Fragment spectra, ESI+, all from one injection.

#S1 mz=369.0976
• 70.0661 — 198,
• 81.0708 — 253,
• 84.0818 — 280,
• 86.0973 — 231,
• 93.0708 — 212,
• 95.0499 — 254,
• 95.0864 — 272,
• 107.0862 — 233,
• 109.1019 — 260,
• 116.0712 — 194,
• 119.0863 — 188,
• 121.1018 — 237,
• 123.1173 — 194,
• 148.1126 — 315,
• 197.1178 — 205,
• 201.0552 — 213,
• 205.0658 — 316,
• 219.0817 — 317,
• 233.0604 — 599 "C16H9O2+",
• 234.0682 — 483,
• 236.0388 — 273,
• 237.0918 — 2468 "C16H13O2+",
• 245.0456 — 221,
• 247.0765 — 804 "C17H11O2+",
• 250.0635 — 665,
• 263.0716 — 346,
• 265.0869 — 10000 "C17H13O3+",
• 266.0921 — 466,
• 282.0906 — 679,
• 291.0666 — 1498 "C18H11O4+ loss of C2H6O3",
• 297.1135 — 2542 "C18H17O4+ loss of C2O3",
• 308.0700 — 452,
• 309.0771 — 301,
• 323.0927 — 2825 "C19H15O5+ loss of CH2O2",
• 324.0898 — 321,
• 350.2343 — 196
Result: Best ion formula, uncertain: C20H17O7+. RT = 11.9 min.
Chance of each structure for C20H18O8 [M+H-H2O]+: DCA-CC, COc1cc(C2Oc3c(OC)cc(C=CC(=O)O)cc3C2C(=O)O)ccc1O: 0.09; COc1cc(C=C2C(=O)OC(c3ccc(O)c(OC)c3)C2C(=O)O)ccc1O: 0.07; Dehydrodiferulic dilactone, COc1cc(C2OC(=O)C3C(c4ccc(O)c(OC)c4)OC(=O)C23)ccc1O: 0.07; COc1cc(C=C(C(=O)O)C(=Cc2ccc(O)c(OC)c2)C(=O)O)ccc1O: 0.03; none of these: 0.74

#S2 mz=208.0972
• 69.0709 — 141,
• 71.0500 — 284,
• 79.0550 — 185,
• 91.0548 — 129,
• 93.0706 — 284,
• 105.0705 — 210,
• 107.0497 — 136,
• 107.0861 — 454 "C8H11+",
• 119.0862 — 116,
• 120.0813 — 10000 "C8H10N+ loss of C3H4O3",
• 120.1153 — 124,
• 121.0653 — 1954 "C8H9O+ loss of C3H5NO2",
• 121.1016 — 340,
• 131.0860 — 1930 "C10H11+ loss of CH3NO3",
• 145.1016 — 648,
• 147.0808 — 104,
• 149.0602 — 254,
• 149.0966 — 1378 "C10H13O+ loss of CHNO2",
• 153.0552 — 194,
• 162.0556 — 308,
• 162.0917 — 1866 "C10H12NO+ loss of CH2O2",
• 163.1121 — 597,
• 165.0914 — 104,
• 166.0866 — 4116 "C9H12NO2+ loss of C2H2O",
• 167.0705 — 145,
• 167.1069 — 113,
• 191.1071 — 826
Result: [M+H]+ of C11H13NO3; a weak lead is N-acetylphenylalanine, CC(=O)NC(Cc1ccccc1)C(=O)O or something close to it. Class: Carboxylic acids and derivatives. RT = 11.7 min.
Chance of each structure for C11H13NO3 [M+H]+: N-acetylphenylalanine, CC(=O)NC(Cc1ccccc1)C(=O)O: 0.31; none of these: 0.69

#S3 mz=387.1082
• 70.0661 — 195,
• 84.0816 — 332,
• 86.0973 — 224,
• 95.0499 — 133,
• 95.0865 — 121,
• 109.1019 — 112,
• 116.0713 — 181,
• 123.0447 — 177,
• 129.1029 — 114,
• 160.0524 — 183,
• 162.0555 — 573,
• 175.0760 — 1040 "C11H11O2+",
• 201.0551 — 366,
• 205.0657 — 159,
• 219.0635 — 213,
• 219.0819 — 129,
• 233.0605 — 581 "C16H9O2+",
• 234.0679 — 295,
• 237.0917 — 1744 "C16H13O2+",
• 245.0453 — 298,
• 247.0762 — 714 "C17H11O2+",
• 250.0633 — 390,
• 263.0712 — 202,
• 265.0867 — 10000 "C17H13O3+",
• 266.0915 — 460,
• 271.0970 — 131,
• 279.1027 — 311,
• 282.0898 — 471,
• 291.0663 — 1511 "C18H11O4+ loss of C2H8O4",
• 297.1132 — 5591 "C18H17O4+ loss of C2H2O4",
• 298.1170 — 188,
• 308.0685 — 288,
• 309.0767 — 334,
• 323.0924 — 4180 "C19H15O5+ loss of CH2O2 + H2O",
• 324.0901 — 295,
• 341.1035 — 357
Result: [M+H]+ of C20H18O8; a weak lead is DCA-CC, COc1cc(C2Oc3c(OC)cc(C=CC(=O)O)cc3C2C(=O)O)ccc1O or something close to it. RT = 11.9 min.
Chance of each structure for C20H18O8 [M+H]+: COc1cc(C=C2C(=O)OC(c3ccc(O)c(OC)c3)C2C(=O)O)ccc1O: 0.08; COc1cc(C=C(C(=O)O)C(=Cc2ccc(O)c(OC)c2)C(=O)O)ccc1O: 0.06; DCA-CC, COc1cc(C2Oc3c(OC)cc(C=CC(=O)O)cc3C2C(=O)O)ccc1O: 0.05; COc1cc(C=C(C(=O)O)c2c(C=CC(=O)O)ccc(OC)c2O)ccc1O: 0.03; none of these: 0.78

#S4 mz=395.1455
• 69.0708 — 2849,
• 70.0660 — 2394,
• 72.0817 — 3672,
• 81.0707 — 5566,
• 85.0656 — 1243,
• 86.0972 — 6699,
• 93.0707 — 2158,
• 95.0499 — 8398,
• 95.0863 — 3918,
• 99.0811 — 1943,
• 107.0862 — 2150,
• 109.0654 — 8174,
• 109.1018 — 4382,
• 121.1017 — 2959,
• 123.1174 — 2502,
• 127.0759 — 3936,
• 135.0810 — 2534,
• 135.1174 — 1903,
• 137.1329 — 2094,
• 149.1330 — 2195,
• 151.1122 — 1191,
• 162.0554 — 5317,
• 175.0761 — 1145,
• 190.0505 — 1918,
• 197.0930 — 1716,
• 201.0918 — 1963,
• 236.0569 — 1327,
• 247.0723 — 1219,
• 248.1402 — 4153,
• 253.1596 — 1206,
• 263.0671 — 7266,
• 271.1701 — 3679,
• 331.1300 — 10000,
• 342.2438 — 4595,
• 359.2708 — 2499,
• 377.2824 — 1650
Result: Neutral losses: CH2O2 + H2O to 331.1300. Tentative formulas, best first: C18H23N2O8+ 0.54. If right, neutral C18H22N2O8, [M+H]+. Assuming C18H23N2O8+: fragments: 331.1300 C17H19N2O5+, 263.0671 C12H11N2O5+, 247.0723 C12H11N2O4+, 236.0569 C11H10NO5+, 201.0918 C13H13O2+, 197.0930 C9H13N2O3+, 190.0505 C10H8NO3+, 175.0761 C11H11O2+, 162.0554 C9H8NO2+, 151.1122 C10H15O+, 149.1330 C11H17+, 137.1329 C10H17+, 135.1174 C10H15+, 135.0810 C9H11O+, 127.0759 C7H11O2+, 123.1174 C9H15+, 121.1017 C9H13+, 109.1018 C8H13+, 109.0654 C7H9O+, 107.0862 C8H11+, 99.0811 C6H11O+, 95.0863 C7H11+, 95.0499 C6H7O+, 93.0707 C7H9+, 86.0972 C5H12N+, 85.0656 C5H9O+, 81.0707 C6H9+, 72.0817 C4H10N+, 70.0660 C4H8N+, 69.0708 C5H9+. RT = 11.7 min

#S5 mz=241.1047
• 81.0708 — 1316 "C6H9+",
• 93.0707 — 1509 "C7H9+",
• 95.0863 — 2107 "C7H11+",
• 97.0655 — 1306 "C6H9O+",
• 99.0448 — 1221 "C5H7O2+",
• 107.0499 — 1093 "C7H7O+",
• 107.0862 — 2094 "C8H11+",
• 109.1019 — 1169 "C8H13+",
• 111.0811 — 1182 "C7H11O+",
• 119.0861 — 1411 "C9H11+",
• 121.0654 — 1223 "C8H9O+",
• 121.1017 — 2769 "C9H13+",
• 123.0810 — 2200 "C8H11O+",
• 123.1175 — 1373 "C9H15+",
• 125.0967 — 1242 "C8H13O+",
• 127.0759 — 1030 "C7H11O2+",
• 135.0809 — 1666 "C9H11O+",
• 135.1172 — 1470,
• 137.0966 — 2017 "C9H13O+",
• 139.0758 — 3501 "C8H11O2+",
• 139.1122 — 10000 "C9H15O+",
• 149.0967 — 1483 "C10H13O+ loss of H5NaO4",
• 149.1331 — 1086,
• 159.1174 — 2094,
• 163.0759 — 1909 "C10H11O2+ loss of H7NaO3",
• 163.1122 — 2034,
• 165.0916 — 1687 "C10H13O2+ loss of H5NaO3",
• 177.0917 — 2632,
• 177.1280 — 3640,
• 181.0866 — 1224 "C10H13O3+ loss of H5NaO2",
• 181.1227 — 1561,
• 195.1013 — 1541 "C9H16NaO3+ loss of CH2O2",
• 195.1382 — 1985,
• 205.1231 — 2793,
• 223.1324 — 4124,
• 241.1055 — 8130 "C10H18NaO5+ precursor"
Result: Best ion formula, uncertain: C10H18NaO5+. Another ion of the same compound would help confirm this. RT = 11.6 min

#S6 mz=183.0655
• 57.0709 — 251,
• 67.0552 — 479 "C5H7+",
• 81.0707 — 776 "C6H9+",
• 83.0500 — 338,
• 91.0550 — 262,
• 93.0706 — 468 "C7H9+ loss of C2H2O4",
• 95.0499 — 5303 "C6H7O+ loss of C3H4O3",
• 95.0862 — 1346 "C7H11+ loss of C2O4",
• 105.0342 — 623 "C7H5O+ loss of C2H6O3",
• 105.0452 — 370,
• 105.0706 — 259,
• 107.0862 — 510,
• 109.0654 — 487 "C7H9O+ loss of C2H2O3",
• 109.1018 — 545,
• 113.0604 — 303,
• 113.9643 — 742,
• 119.0862 — 623,
• 121.0653 — 219,
• 121.1018 — 550,
• 123.0446 — 10000 "C7H7O2+ loss of C2H4O2",
• 123.0809 — 3127,
• 123.1173 — 698,
• 125.0602 — 269,
• 137.0602 — 707 "C8H9O2+ loss of CH2O2",
• 137.0966 — 833,
• 137.1328 — 241,
• 140.0473 — 1967 "C7H8O3+•",
• 141.9592 — 218,
• 147.0809 — 609,
• 147.1172 — 305,
• 155.0708 — 3455 "C8H11O3+ loss of CO",
• 155.1065 — 264,
• 165.0554 — 314,
• 165.0914 — 1137,
• 165.1279 — 288,
• 183.0660 — 850 "C9H11O4+ precursor"
Result: [M+H]+ of C9H10O4; a weak lead is Syringaldehyde, COc1cc(C=O)cc(OC)c1O or something close to it. Class: Phenols. RT = 11.9 min

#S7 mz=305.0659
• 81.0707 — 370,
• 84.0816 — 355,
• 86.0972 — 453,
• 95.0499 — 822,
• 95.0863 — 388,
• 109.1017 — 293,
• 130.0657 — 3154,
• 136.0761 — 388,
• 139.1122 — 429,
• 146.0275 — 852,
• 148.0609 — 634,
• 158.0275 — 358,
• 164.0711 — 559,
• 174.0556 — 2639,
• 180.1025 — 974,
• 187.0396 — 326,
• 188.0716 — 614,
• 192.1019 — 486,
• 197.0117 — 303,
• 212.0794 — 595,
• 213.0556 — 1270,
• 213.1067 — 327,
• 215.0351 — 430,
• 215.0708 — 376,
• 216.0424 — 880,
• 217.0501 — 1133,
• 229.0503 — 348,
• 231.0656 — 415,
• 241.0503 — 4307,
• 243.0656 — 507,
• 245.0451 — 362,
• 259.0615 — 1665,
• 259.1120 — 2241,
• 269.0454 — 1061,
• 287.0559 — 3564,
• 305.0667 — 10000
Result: Neutral losses: H2O to 287.0559, 2 H2O to 269.0454, CH2O2 to 259.0615, CH2O2 + H2O to 241.0503. Fragments with one fitting formula: 130.0657 C9H8N+, 95.0863 C7H11+, 95.0499 C6H7O+, 86.0972 C5H12N+, 84.0816 C5H10N+, 81.0707 C6H9+. RT = 11.7 min

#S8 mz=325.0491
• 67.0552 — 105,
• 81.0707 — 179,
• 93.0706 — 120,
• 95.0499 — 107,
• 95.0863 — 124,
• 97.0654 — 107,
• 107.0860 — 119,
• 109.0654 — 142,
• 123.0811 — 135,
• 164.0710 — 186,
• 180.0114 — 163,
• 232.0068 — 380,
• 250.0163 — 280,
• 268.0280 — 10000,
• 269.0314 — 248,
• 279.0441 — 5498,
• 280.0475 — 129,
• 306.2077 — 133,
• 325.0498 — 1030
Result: Neutral losses: CH2O2 to 279.0441. Tentative formulas, best first: C13H13N2O6S+ 0.74. If right, neutral C13H12N2O6S, [M+H]+. Assuming C13H13N2O6S+: fragment formulas: 279.0441 C12H11N2O4S+, 268.0280 C11H10NO5S+. RT = 11.8 min

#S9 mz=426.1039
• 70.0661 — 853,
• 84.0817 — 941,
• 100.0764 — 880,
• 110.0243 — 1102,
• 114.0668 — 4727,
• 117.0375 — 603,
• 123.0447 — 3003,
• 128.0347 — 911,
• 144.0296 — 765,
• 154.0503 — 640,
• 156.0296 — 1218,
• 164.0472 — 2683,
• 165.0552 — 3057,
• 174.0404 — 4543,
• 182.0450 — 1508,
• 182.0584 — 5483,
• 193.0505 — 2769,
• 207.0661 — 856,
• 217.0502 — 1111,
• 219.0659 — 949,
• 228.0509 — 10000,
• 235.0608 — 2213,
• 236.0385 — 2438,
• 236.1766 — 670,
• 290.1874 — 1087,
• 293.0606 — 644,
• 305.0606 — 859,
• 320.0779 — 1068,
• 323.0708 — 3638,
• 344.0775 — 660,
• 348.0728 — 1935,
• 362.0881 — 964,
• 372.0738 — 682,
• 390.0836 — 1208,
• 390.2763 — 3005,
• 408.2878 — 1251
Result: Neutral losses: 2 H2O to 390.0836. Fragments with one fitting formula: 128.0347 C5H6NO3+, 114.0668 C4H8N3O+, 110.0243 C5H4NO2+, 100.0764 C5H10NO+, 84.0817 C5H10N+, 70.0661 C4H8N+. RT = 11.9 min

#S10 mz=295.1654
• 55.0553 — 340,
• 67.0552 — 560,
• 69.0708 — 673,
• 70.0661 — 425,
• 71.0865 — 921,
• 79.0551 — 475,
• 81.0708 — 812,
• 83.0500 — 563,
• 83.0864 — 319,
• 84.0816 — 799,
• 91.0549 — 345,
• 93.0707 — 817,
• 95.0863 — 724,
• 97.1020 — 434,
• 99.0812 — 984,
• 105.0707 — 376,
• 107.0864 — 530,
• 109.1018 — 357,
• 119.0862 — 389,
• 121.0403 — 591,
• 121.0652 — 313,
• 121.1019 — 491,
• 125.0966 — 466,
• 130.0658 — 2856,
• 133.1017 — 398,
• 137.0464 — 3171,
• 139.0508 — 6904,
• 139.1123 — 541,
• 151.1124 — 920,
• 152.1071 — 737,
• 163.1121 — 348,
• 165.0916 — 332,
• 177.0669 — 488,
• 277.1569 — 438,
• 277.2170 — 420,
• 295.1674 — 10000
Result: Fragments with one fitting formula: 139.0508 C6H7N2O2+, 133.1017 C10H13+, 130.0658 C9H8N+, 121.1019 C9H13+, 119.0862 C9H11+, 109.1018 C8H13+, 107.0864 C8H11+, 105.0707 C8H9+, 99.0812 C6H11O+, 97.1020 C7H13+, 95.0863 C7H11+, 93.0707 C7H9+, 84.0816 C5H10N+, 83.0500 C5H7O+, 81.0708 C6H9+, 79.0551 C6H7+, 71.0865 C5H11+, 70.0661 C4H8N+, 69.0708 C5H9+, 67.0552 C5H7+. RT = 11.6 min

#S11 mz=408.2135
• 69.0708 — 219,
• 84.0452 — 103,
• 86.0746 — 119,
• 86.0972 — 10000 "C5H12N+",
• 110.0243 — 216,
• 120.0813 — 339,
• 123.0446 — 753 "C7H7O2+",
• 128.0347 — 184,
• 130.0502 — 130,
• 136.0523 — 104,
• 137.0239 — 116,
• 137.0601 — 130,
• 154.0501 — 137,
• 156.0296 — 173,
• 164.0473 — 1205 "C7H6N3O2+",
• 165.0552 — 743 "C9H9O3+",
• 166.0867 — 710 "C9H12NO2+",
• 174.0403 — 1348 "C6H8NO5+",
• 182.0449 — 555 "C8H8NO4+",
• 182.0582 — 1810 "C9H10O4+•",
• 189.0555 — 131,
• 193.0503 — 414 "C10H9O4+",
• 207.0658 — 246,
• 217.0502 — 391,
• 219.0659 — 356,
• 228.0508 — 2490 "C9H10NO6+",
• 229.0520 — 117,
• 235.0608 — 495 "C12H11O5+",
• 243.1347 — 800 "C11H19N2O4+",
• 247.0610 — 182,
• 279.1712 — 601 "C15H23N2O3+",
• 320.0777 — 173,
• 344.0782 — 165,
• 348.0728 — 107,
• 362.0878 — 167,
• 390.0815 — 179
Result: Best ion formula, uncertain: C20H30N3O6+. RT = 11.9 min

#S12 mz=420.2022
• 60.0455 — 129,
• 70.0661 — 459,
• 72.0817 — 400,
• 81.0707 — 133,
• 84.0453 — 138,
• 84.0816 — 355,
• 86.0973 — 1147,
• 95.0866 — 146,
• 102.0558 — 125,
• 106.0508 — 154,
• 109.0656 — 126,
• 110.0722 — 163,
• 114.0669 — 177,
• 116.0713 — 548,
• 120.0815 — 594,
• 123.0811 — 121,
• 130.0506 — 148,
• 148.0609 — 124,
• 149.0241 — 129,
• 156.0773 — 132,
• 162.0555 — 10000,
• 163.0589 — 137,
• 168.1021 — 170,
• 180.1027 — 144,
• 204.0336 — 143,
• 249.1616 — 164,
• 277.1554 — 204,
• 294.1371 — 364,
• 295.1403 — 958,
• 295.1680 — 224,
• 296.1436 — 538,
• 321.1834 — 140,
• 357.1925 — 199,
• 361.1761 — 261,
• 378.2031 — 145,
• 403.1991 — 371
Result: Fragments with one fitting formula: 120.0815 C8H10N+, 116.0713 C5H10NO2+, 86.0973 C5H12N+. RT = 11.6 min

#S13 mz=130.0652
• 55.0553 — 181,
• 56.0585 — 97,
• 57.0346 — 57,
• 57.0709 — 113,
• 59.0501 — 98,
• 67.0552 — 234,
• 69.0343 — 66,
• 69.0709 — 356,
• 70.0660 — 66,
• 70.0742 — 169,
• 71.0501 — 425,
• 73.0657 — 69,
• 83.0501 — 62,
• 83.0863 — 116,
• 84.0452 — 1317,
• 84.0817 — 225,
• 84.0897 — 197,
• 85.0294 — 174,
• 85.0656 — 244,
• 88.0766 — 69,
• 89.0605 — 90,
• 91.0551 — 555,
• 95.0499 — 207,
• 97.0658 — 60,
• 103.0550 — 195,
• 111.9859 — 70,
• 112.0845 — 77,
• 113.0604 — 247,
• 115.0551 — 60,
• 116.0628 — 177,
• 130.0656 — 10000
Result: Best ion formula, uncertain: C9H8N+. RT = 11.7 min

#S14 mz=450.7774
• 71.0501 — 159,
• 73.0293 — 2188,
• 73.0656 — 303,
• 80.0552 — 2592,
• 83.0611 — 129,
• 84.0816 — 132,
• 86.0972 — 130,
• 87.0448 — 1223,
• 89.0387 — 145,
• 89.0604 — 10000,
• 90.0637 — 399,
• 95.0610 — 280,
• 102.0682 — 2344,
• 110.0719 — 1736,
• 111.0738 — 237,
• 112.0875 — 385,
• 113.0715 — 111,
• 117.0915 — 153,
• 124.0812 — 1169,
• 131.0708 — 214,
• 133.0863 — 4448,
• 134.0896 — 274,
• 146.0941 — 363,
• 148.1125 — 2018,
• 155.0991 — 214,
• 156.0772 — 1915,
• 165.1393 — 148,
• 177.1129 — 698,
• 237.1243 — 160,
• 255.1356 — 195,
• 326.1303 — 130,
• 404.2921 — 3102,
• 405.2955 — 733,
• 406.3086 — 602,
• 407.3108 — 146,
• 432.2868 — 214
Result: Fragments with one fitting formula: 156.0772 C6H10N3O2+, 148.1125 C10H14N+, 110.0719 C5H8N3+, 89.0604 C4H9O2+, 87.0448 C4H7O2+, 73.0293 C3H5O2+. RT = 11.8 min

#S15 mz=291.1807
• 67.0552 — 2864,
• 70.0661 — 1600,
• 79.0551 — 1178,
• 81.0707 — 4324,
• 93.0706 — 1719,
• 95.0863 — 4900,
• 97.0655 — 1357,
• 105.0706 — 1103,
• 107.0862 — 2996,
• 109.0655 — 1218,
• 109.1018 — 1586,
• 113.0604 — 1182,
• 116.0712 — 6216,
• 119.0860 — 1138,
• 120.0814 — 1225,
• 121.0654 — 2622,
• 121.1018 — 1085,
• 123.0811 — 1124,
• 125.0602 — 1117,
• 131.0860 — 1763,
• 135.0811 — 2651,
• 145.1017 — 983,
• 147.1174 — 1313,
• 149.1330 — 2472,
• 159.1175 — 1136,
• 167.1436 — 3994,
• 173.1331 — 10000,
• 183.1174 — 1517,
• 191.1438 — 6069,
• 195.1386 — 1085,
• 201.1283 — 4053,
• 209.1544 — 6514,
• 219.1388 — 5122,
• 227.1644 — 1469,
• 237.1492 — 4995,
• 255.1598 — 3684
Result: Neutral losses: 2 H2O to 255.1598, 3 H2O to 237.1492, CH2O2 + H2O to 227.1644. Fragments with one fitting formula: 120.0814 C8H10N+, 116.0712 C5H10NO2+, 113.0604 C6H9O2+, 109.1018 C8H13+, 97.0655 C6H9O+, 95.0863 C7H11+, 81.0707 C6H9+, 79.0551 C6H7+, 70.0661 C4H8N+, 67.0552 C5H7+. RT = 11.9 min

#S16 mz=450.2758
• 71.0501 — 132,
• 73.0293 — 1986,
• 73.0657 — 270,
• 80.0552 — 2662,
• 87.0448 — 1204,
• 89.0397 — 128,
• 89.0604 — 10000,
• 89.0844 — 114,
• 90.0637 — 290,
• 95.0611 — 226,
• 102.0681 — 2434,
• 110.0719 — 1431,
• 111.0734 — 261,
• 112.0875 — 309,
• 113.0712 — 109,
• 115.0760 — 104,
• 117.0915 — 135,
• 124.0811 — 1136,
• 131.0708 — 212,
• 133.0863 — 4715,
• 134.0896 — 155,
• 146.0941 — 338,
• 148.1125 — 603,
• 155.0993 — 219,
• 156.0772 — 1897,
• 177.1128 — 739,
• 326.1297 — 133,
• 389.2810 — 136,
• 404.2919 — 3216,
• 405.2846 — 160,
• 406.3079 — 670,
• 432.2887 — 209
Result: Fragments with one fitting formula: 156.0772 C6H10N3O2+, 148.1125 C10H14N+, 110.0719 C5H8N3+, 89.0604 C4H9O2+, 87.0448 C4H7O2+, 73.0293 C3H5O2+. RT = 11.8 min

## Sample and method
Organism: Mus musculus
Mass spectrometer: Q-Exactive
Study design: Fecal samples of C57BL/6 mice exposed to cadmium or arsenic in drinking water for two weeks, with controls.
Medium: drinking water
Strain: C57BL/6
Method: nanoLC Q-Exactive positive DDA
Time: 2 weeks exposure
Material: feces
Data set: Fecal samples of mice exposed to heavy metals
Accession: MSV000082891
